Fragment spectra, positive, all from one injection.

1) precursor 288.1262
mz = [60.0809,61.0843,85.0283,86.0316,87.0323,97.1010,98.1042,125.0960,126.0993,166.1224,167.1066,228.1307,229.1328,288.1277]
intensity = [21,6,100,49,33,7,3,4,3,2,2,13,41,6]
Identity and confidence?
Low-mass fragments fit 97.1010 C7H13+, 85.0283 C4H5O2+, 60.0809 C3H10N+. Often a marker: 85.0283 (the acylcarnitine marker); isomers are possible. tR 11.1 min.

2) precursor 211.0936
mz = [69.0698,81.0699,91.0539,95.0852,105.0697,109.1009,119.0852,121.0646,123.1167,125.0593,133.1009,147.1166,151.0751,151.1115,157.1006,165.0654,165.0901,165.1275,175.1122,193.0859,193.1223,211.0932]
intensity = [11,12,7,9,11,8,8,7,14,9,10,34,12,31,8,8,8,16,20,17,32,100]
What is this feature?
Low-mass fragments fit 109.1009 C8H13+, 95.0852 C7H11+, 81.0699 C6H9+, 69.0698 C5H9+. tR 11.1 min.

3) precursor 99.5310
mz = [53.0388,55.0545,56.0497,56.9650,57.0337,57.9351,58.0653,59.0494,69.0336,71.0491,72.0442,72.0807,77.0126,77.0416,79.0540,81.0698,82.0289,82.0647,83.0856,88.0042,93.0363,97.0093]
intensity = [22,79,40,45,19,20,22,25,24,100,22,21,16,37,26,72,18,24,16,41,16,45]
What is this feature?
Unassigned. tR 11.1 min.

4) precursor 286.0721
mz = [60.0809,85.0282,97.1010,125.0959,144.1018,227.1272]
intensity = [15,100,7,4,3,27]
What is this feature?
Low-mass fragments fit 85.0282 C4H5O2+, 60.0809 C3H10N+. Often a marker: 85.0282 (the acylcarnitine marker); isomers are possible. tR 11.1 min.

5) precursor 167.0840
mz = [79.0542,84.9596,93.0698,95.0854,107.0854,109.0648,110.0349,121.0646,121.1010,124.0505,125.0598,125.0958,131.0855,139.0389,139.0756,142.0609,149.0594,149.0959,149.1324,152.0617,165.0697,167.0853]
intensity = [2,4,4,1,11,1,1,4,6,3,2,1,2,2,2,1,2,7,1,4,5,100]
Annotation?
Low-mass fragments fit 131.0855 C10H11+, 93.0698 C7H9+, 79.0542 C6H7+. tR 11.2 min.

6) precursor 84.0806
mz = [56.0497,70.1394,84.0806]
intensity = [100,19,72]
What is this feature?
Likely formula C5H9N ([M+H]+, ion C5H10N+). This scan alone may not settle the call. (p = 0.82). tR 11.2 min.
Peak formulas, by exact mass: 56.0497 C3H6N+ (C2H4 lost); 84.0806 C5H10N+ precursor

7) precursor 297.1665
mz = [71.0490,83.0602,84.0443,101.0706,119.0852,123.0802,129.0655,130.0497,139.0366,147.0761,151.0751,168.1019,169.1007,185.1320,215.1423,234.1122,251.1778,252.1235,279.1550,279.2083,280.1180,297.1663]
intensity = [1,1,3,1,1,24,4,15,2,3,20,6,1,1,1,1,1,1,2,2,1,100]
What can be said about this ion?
Low-mass fragments fit 147.0761 C5H11N2O3+, 84.0443 C4H6NO+. tR 11.2 min.

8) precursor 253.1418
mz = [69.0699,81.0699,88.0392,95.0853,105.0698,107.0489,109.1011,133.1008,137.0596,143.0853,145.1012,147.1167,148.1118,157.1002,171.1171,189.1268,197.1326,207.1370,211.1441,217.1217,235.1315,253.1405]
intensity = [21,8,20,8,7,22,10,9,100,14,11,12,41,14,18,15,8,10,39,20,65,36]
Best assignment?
Likely formula C14H20O4 ([M+H]+, ion C14H21O4+). (p = 0.82). tR 11.3 min.
Peak formulas, by exact mass: 69.0699 C5H9+; 81.0699 C6H9+; 95.0853 C7H11+; 105.0698 C8H9+; 107.0489 C7H7O+; 109.1011 C8H13+; 133.1008 C10H13+; 137.0596 C8H9O2+; 143.0853 C11H11+; 145.1012 C11H13+; 147.1167 C11H15+; 157.1002 C12H13+ (C2H8O4 lost); 171.1171 C13H15+ (CH6O4 lost); 189.1268 C13H17O+ (CH2O2 + H2O lost); 207.1370 C13H19O2+ (CH2O2 lost); 217.1217 C14H17O2+ (2 H2O lost); 253.1405 C14H21O4+ precursor

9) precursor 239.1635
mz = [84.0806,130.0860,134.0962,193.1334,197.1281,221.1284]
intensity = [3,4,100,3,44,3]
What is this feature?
Composition C14H23O3+; not identified further. This scan alone may not settle the call. Some main peaks are unassigned, so the spectrum may be mixed. tR 11.3 min.

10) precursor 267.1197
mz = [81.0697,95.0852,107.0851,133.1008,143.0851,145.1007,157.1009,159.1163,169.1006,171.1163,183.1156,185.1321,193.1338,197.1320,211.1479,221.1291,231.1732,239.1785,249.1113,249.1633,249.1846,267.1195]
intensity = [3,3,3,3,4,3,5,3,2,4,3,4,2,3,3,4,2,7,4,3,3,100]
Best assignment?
Ion formula probably C12H20NaO5+. Another ion of the same compound would help confirm this. tR 11.3 min.

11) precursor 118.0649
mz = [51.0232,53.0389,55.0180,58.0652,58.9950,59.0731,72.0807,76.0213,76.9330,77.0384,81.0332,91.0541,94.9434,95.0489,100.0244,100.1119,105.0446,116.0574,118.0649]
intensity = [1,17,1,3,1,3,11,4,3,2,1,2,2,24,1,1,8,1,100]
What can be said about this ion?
Composition C8H8N+; not identified further. tR 11.3 min.

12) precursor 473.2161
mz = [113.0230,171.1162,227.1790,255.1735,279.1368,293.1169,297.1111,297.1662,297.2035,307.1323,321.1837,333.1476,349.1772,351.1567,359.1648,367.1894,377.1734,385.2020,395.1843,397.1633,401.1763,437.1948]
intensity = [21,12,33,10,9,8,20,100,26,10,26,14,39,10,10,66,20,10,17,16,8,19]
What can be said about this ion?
Precursor loses 2 H2O to 437.1948. Low-mass fragments fit 171.1162 C13H15+, 113.0230 C5H5O3+. tR 11.3 min.

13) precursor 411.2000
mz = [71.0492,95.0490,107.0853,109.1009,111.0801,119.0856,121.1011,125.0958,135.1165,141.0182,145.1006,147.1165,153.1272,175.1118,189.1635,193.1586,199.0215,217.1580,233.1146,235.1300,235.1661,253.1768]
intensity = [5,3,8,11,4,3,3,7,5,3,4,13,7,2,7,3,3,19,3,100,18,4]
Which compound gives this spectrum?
Ion formula probably C21H31O8+. Some main peaks are unassigned, so the spectrum may be mixed. tR 11.3 min.

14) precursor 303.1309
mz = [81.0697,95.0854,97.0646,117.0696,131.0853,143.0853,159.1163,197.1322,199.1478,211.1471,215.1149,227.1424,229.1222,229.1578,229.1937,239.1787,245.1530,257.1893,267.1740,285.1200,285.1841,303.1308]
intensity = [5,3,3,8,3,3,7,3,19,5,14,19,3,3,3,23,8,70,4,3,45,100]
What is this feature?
Ion formula probably C14H20N2NaO4+. Another ion of the same compound would help confirm this. tR 11.3 min.

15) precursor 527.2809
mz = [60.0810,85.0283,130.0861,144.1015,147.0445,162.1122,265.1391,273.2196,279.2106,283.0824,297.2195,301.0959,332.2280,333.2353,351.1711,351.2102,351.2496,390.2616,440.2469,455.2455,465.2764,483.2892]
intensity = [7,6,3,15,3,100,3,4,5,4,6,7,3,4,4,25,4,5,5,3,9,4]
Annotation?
Low-mass fragments fit 162.1122 C7H16NO3+, 144.1015 C7H14NO2+, 85.0283 C4H5O2+, 60.0810 C3H10N+. tR 11.4 min.

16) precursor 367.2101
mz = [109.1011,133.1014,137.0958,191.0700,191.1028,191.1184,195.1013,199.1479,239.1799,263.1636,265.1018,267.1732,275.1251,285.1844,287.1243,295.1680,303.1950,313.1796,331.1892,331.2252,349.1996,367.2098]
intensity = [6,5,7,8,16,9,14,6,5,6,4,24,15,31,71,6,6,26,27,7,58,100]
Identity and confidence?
Ion formula probably C20H31O6+. The call may need more than this one scan. (p = 0.59). tR 11.4 min.
Peak formulas, by exact mass: 109.1011 C8H13+; 133.1014 C10H13+; 137.0958 C9H13O+; 191.0700 C11H11O3+; 195.1013 C11H15O3+; 199.1479 C15H19+; 239.1799 C18H23+; 263.1636 C16H23O3+; 267.1732 C19H23O+; 285.1844 C19H25O2+ (CH6O4 lost); 295.1680 C20H23O2+ (H8O4 lost); 303.1950 C19H27O3+ (CH2O2 + H2O lost); 313.1796 C20H25O3+ (3 H2O lost); 331.1892 C20H27O4+ (2 H2O lost); 349.1996 C20H29O5+ (H2O lost); 367.2098 C20H31O6+ precursor

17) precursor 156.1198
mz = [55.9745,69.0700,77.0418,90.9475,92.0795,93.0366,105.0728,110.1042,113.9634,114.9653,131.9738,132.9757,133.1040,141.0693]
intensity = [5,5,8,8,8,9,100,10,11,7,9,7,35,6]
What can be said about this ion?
No annotation. tR 11.4 min.

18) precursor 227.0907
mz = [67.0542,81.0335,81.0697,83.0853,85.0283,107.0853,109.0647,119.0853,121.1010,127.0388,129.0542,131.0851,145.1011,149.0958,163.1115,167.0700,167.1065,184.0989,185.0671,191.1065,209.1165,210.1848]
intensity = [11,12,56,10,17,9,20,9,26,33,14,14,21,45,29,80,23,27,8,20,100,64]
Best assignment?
Ion formula probably C11H15O5+. The call may need more than this one scan. (p = 0.78). tR 11.4 min.
Peak formulas, by exact mass: 67.0542 C5H7+; 81.0335 C5H5O+; 81.0697 C6H9+; 83.0853 C6H11+; 85.0283 C4H5O2+; 107.0853 C8H11+; 109.0647 C7H9O+; 119.0853 C9H11+; 121.1010 C9H13+; 127.0388 C6H7O3+; 129.0542 C6H9O3+ (C5H6O2 lost); 131.0851 C10H11+ (CH4O5 lost); 149.0958 C10H13O+ (CH2O4 lost); 167.0700 C9H11O3+ (C2H4O2 lost)

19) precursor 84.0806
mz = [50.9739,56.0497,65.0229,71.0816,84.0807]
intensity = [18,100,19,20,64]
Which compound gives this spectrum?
Likely formula C5H9N ([M+H]+, ion C5H10N+). (p = 0.89). tR 11.4 min.
Candidates for C5H9N [M+H]+, with the chance of each: Pentanenitrile, CCCCC#N: 34%; 2-Methylbutyronitrile, CCC(C)C#N: 6%; none of these: 60%
Peak formulas, by exact mass: 56.0497 C3H6N+ (C2H4 lost); 84.0807 C5H10N+ precursor

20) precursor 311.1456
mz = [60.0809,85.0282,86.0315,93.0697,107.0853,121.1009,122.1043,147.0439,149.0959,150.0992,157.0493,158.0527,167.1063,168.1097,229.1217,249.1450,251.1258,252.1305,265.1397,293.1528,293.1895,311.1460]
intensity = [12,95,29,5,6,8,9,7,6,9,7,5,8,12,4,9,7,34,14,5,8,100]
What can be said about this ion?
Precursor loses CH2O2 to 265.1397. Low-mass fragments fit 157.0493 C7H9O4+, 149.0959 C10H13O+, 121.1009 C9H13+, 107.0853 C8H11+, 93.0697 C7H9+, 85.0282 C4H5O2+, 60.0809 C3H10N+. Often a marker: 85.0282 (the acylcarnitine marker); isomers are possible. tR 11.4 min.

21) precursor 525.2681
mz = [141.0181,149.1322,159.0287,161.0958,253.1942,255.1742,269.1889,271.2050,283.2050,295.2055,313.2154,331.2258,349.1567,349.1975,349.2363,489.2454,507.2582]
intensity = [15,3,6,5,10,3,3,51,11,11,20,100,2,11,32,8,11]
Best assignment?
Likely formula C27H40O10 ([M+H]+, ion C27H41O10+). (p = 0.85). tR 11.5 min.
Candidates for C27H42O11 [M+H-H2O]+, with the chance of each: Cortolone-3-glucuronide, CC12CC(OC3OC(C(=O)O)C(O)C(O)C3O)CCC1CCC1C2C(=O)CC2(C)C1CCC2(O)C(O)CO: 10%; none of these: 90%
Peak formulas, by exact mass: 141.0181 C6H5O4+; 159.0287 C6H7O5+; 161.0958 C11H13O+; 253.1942 C19H25+; 271.2050 C19H27O+; 283.2050 C20H27O+; 295.2055 C21H27O+; 313.2154 C21H29O2+; 331.2258 C21H31O3+; 349.2363 C21H33O4+; 507.2582 C27H39O9+ (H2O lost)

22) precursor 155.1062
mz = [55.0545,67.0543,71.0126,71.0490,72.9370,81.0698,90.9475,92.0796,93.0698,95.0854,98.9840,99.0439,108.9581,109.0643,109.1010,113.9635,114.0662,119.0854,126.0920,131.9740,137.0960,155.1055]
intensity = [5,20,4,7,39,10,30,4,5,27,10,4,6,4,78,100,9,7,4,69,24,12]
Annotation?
Likely formula C9H14O2 ([M+H]+, ion C9H15O2+). Some main peaks are unassigned, so the spectrum may be mixed. tR 11.5 min.

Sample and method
Sample origin: Homo sapiens
Preparation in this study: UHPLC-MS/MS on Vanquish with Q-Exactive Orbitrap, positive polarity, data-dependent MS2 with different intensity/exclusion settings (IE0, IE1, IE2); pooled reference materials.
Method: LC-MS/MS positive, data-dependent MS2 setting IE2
Treatment: smokers
Material: urine
Title: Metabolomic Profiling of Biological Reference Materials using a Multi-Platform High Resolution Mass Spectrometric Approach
Tags: Metabolomics, Biofluid
Accession: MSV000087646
